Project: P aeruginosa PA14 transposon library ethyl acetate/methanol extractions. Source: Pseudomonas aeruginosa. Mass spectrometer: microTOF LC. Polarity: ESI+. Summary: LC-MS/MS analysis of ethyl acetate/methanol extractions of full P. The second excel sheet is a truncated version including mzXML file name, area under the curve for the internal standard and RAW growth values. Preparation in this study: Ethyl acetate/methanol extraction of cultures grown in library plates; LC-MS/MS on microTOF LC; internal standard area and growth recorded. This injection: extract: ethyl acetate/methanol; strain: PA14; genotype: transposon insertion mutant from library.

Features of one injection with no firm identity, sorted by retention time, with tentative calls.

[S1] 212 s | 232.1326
**top (over 60%)** 232.1322 [C14H18NO2+ precursor]
**high (25 to 60%)** 175.0613
**mid (5 to 25%)** 146.0590 [C9H8NO+ (C5H10O lost)], 147.0654, 174.0524, 176.0629
**low (up to 5%)** 144.0456 [C9H6NO+ (C5H12O lost)], 148.0614, 158.0486, 159.0714, 161.0517, 186.0939, 188.0642, 189.0814, 230.1468
Assignment: Ion C14H18NO2+, likely [M+H]+ of C14H17NO2; structure open. A better scan would help confirm this. Estimated probability 0.79.

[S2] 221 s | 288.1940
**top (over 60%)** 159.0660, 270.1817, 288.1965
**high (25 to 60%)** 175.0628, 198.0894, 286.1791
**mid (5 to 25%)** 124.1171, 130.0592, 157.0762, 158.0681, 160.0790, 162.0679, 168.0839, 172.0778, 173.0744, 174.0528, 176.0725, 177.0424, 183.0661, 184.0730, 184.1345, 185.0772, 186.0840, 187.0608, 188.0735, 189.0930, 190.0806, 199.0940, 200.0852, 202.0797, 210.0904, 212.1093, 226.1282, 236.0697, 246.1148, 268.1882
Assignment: Ion formula probably C18H26NO2+. A better scan would help confirm this.

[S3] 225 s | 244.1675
**top (over 60%)** 244.1700 [C16H22NO+ precursor]
**high (25 to 60%)** 159.0677
**mid (5 to 25%)** 172.0737 [C11H10NO+ from *CCc1cc(=O)c2ccccc2[nH]1], 184.0746, 185.0804, 242.1535
**low (up to 5%)** 120.0375, 128.0538, 130.0621, 132.0443, 146.0613, 147.0663, 158.0595 [C10H8NO+ from *Cc1cc(=O)c2ccccc2[nH]1], 160.0714, 162.0549, 163.0161, 164.0676, 168.0817, 173.0825, 174.0791, 175.0623, 186.0952, 188.0627, 198.0861, 200.1051
Assignment: Likely HHQ, CCCCCCCc1cc(=O)c2ccccc2[nH]1 (C16H21NO, [M+H]+). Estimated probability 0.85.
Ranked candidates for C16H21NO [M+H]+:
HHQ, CCCCCCCc1cc(=O)c2ccccc2[nH]1: 0.85
none of these: 0.15
